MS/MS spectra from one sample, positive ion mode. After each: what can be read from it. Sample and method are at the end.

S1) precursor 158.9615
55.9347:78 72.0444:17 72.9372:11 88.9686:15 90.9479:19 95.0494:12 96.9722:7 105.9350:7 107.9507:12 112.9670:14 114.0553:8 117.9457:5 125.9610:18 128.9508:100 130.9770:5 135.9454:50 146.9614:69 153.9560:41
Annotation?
Reads as inorganic or metal-containing ion. Elutes at 1.7 min.

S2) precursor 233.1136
70.0652:18[C4H8N+ (loss of C5H9NO5)] 128.0707:28[C6H10NO2+ (loss of C3H7NO3)] 128.1070:100[C7H14NO+ (loss of C2H3NO4)] 129.0784:7 142.0863:25[C7H12NO2+ (loss of C2H5NO3)] 157.1097:8 233.1134:5[C9H17N2O5+ precursor]
What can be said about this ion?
Ion formula probably C9H17N2O5+. Elutes at 1.6 min.
Candidates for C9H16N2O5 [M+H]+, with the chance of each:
4-nitrooxybutyl (2S)-pyrrolidine-2-carboxylate, O=C(OCCCCO[N+](=O)[O-])C1CCCN1: 10%
other: 90%

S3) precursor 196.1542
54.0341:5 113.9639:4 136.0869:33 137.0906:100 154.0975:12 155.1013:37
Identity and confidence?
Ion formula probably C8H22NO4+. This ion alone may not settle the call. Much of the strong signal is not assigned to this ion. Elutes at 1.7 min.

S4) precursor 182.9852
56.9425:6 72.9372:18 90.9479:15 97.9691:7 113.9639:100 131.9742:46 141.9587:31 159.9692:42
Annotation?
Reads as inorganic or metal-containing ion. Elutes at 1.7 min.

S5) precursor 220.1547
59.0493:31[C3H7O+ (loss of C7H15NO3)] 60.0809:14[C3H10N+ (loss of C7H12O4)] 82.0651:19[C5H8N+ (loss of C5H14O4)] 83.0492:20[C5H7O+ (loss of C5H15NO3)] 97.0652:28[C6H9O+ (loss of C4H13NO3)] 100.0759:28[C5H10NO+ (loss of C5H12O3)] 110.0603:95[C6H8NO+ (loss of C4H14O3)] 124.0760:18[C7H10NO+ (loss of C3H12O3)] 125.0598:69[C7H9O2+ (loss of C3H13NO2)] 126.0551:14 133.0647:26 142.0864:100[C7H12NO2+ (loss of C3H10O2)] 152.0706:95 161.0599:86 167.0336:16 184.0963:38 205.1591:22 220.1544:14[C10H22NO4+ precursor]
Annotation?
Ion C10H22NO4+, likely [M+H]+ of C10H21NO4; structure open. Elutes at 1.7 min.

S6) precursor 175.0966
83.0857:8[C6H11+ (loss of C2H4O4)] 85.0285:17[C4H5O2+ (loss of C4H10O2)] 88.0217:14 93.0701:8[C7H9+ (loss of CH6O4)] 95.0858:12[C7H11+ (loss of CH4O4)] 97.0651:100[C6H9O+ (loss of C2H6O3)] 103.0394:28[C4H7O3+ (loss of C4H8O)] 111.0807:37[C7H11O+ (loss of CH2O2 + H2O)] 126.9555:11 130.0322:11 133.9500:5 139.0753:14[C8H11O2+ (loss of 2 H2O)] 144.9661:9 151.9379:7 151.9603:4 157.0861:4[C8H13O3+ (loss of H2O)]
Best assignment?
Ion C8H15O4+, likely [M+H]+ of C8H14O4; structure open. Elutes at 1.7 min.

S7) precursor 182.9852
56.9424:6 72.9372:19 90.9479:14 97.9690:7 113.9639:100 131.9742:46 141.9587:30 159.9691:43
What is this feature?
Reads as inorganic or metal-containing ion. Elutes at 1.6 min.

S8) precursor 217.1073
55.0545:5[C4H7+ (loss of C6H10O5)] 83.0492:9[C5H7O+ (loss of C5H10O4)] 89.0599:15[C4H9O2+ (loss of C6H8O3)] 101.0600:11[C5H9O2+ (loss of C5H8O3)] 111.0443:50[C6H7O2+ (loss of C4H10O3)] 129.0547:15[C6H9O3+ (loss of C4H8O2)] 155.0703:72[C8H11O3+ (loss of C2H6O2)] 173.0808:78[C8H13O4+ (loss of C2H4O)] 182.0806:3 199.0960:9[C10H15O4+ (loss of H2O)] 200.0913:3 217.1069:100[C10H17O5+ precursor]
Identity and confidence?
[M+H]+ of C10H16O5; a weak lead is Lactone G (AA-DEG), O=C1CCCCC(=O)OCCOCCO1 or something close to it. Elutes at 1.6 min.
Candidates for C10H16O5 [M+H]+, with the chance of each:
Lactone G (AA-DEG), O=C1CCCCC(=O)OCCOCCO1: 31%
other: 69%

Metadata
Source given for the study: Cyanobacteria
Acquired on: Q Exactive
Study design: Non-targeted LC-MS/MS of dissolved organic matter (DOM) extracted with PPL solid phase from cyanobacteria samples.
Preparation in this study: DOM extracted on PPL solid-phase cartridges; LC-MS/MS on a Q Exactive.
Material: dissolved organic matter PPL extract
Extract: PPL solid phase extraction
Data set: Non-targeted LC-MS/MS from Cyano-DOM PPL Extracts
